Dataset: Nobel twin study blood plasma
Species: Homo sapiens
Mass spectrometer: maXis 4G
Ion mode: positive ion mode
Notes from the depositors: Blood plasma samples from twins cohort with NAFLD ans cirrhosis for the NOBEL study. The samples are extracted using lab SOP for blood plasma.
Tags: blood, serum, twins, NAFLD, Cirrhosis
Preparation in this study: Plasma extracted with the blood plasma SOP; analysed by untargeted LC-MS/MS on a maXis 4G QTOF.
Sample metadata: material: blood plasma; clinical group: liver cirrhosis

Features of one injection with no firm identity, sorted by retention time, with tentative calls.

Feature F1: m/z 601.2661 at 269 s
299.139 <1000>(C17H19N2O3+) 601.266 <248>(C33H37N4O7+ (precursor)) 303.134 <212>(C16H19N2O4+) 285.120 <198>(C11H17N4O5+) 300.147 <156>(C17H20N2O3+•) 271.247 <114> 286.125 <82> 599.249 <75> 142.148 <71> 435.178 <69>
225.104 <68> 210.120 <65> 373.276 <62> 395.332 <58> 241.078 <57>(C5H13N4O7+) 195.095 <55> 365.419 <53> 227.038 <50> 433.191 <50>(C29H25N2O2+) 598.180 <50>
550.122 <48> 271.140 <47>(C11H19N4O4+) 165.163 <45>(C12H21+) 508.127 <45> 560.287 <45> 561.025 <44> 246.237 <43> 347.122 <42>(C17H19N2O6+)
Annotation?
Best ion formula, uncertain: C33H37N4O7+. Likely class: Tetrapyrroles and derivatives.

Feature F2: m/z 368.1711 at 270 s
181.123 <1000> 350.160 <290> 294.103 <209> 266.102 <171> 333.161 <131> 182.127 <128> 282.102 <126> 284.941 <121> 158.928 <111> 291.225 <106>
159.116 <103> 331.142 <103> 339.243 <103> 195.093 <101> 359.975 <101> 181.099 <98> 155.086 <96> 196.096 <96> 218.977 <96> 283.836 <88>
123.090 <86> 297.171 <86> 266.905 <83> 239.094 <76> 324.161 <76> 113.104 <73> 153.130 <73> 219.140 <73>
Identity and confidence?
Neutral losses: H2O to 350.160. Tentative formulas, best first: C18H26NO7+ (score 0.52, explains 38%). If right, neutral C18H25NO7, [M+H]+. Assuming C18H26NO7+: fragment formulas: 350.160 C18H24NO6+, 266.102 C13H16NO5+, 196.096 C10H14NO3+, 181.123 C11H17O2+, 159.116 C12H15+. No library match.

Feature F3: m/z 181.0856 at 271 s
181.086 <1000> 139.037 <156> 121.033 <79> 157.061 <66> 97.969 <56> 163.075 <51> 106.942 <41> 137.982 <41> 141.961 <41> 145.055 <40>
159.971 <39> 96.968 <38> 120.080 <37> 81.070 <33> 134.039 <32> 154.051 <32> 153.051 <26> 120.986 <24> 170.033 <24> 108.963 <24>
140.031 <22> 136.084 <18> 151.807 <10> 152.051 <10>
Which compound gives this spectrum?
Neutral losses: H2O to 163.075, C3H6 to 139.037. Small ions: 120.080 C8H10N+, 81.070 C6H9+. Commonly read as 120.080 (phenylalanine immonium), though other structures fit. Formula: undetermined. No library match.

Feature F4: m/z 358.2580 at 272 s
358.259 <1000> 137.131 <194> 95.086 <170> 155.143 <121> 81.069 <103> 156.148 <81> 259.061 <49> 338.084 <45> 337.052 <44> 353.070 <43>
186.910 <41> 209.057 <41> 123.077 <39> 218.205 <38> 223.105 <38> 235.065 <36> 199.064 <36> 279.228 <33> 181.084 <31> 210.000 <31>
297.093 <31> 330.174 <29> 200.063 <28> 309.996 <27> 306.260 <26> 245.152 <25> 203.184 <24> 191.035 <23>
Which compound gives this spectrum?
Best ion formula, uncertain: C19H36NO5+. A better scan would help confirm this.

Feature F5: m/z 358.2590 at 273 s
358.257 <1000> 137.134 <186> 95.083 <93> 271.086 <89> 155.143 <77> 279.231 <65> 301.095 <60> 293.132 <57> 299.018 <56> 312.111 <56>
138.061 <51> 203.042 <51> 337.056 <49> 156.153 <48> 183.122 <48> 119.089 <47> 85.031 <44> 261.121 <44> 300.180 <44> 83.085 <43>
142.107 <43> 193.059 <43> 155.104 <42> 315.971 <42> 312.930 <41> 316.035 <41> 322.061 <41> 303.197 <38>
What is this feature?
Best ion formula, uncertain: C19H36NO5+. A better scan would help confirm this.

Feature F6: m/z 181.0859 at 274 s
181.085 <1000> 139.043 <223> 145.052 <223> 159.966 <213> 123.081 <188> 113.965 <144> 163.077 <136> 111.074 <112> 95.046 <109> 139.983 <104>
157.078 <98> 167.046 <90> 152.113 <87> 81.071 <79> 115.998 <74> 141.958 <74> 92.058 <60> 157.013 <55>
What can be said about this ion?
C10H13O3+; most likely C10H12O3 as [M+H]+. No structure assigned.

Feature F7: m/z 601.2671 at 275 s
299.138 <1000>(C17H19N2O3+) 300.141 <109> 240.122 <108>(C12H18NO4+) 284.117 <89> 303.140 <84> 599.275 <75> 304.140 <71> 199.086 <58>(C12H11N2O+) 239.117 <57>(C15H15N2O+) 318.006 <49>
301.162 <47> 225.014 <44>(C8H5N2O6+) 440.683 <44> 253.131 <42> 254.115 <42> 584.032 <41> 154.067 <40> 225.099 <40> 313.153 <40>
Identity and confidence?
Best ion formula, uncertain: C33H37N4O7+. A better scan would help confirm this.

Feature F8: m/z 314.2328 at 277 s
314.232 <1000>(C17H32NO4+ (precursor)) 85.028 <267>(C4H5O2+) 255.155 <62> 86.031 <32> 190.088 <32> 295.228 <28> 257.160 <25> 118.062 <24> 170.090 <23> 297.130 <22>
231.929 <21> 252.126 <21> 93.072 <21> 218.045 <20> 144.099 <20> 243.104 <20> 149.057 <19> 173.102 <19> 174.088 <19> 161.111 <17>
228.122 <17>(C11H18NO4+) 287.046 <17> 207.066 <17> 277.222 <17> 281.110 <17> 111.027 <16> 220.775 <16> 224.188 <16>
Best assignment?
Best ion formula, uncertain: C17H32NO4+. Likely class: Fatty Acyls.
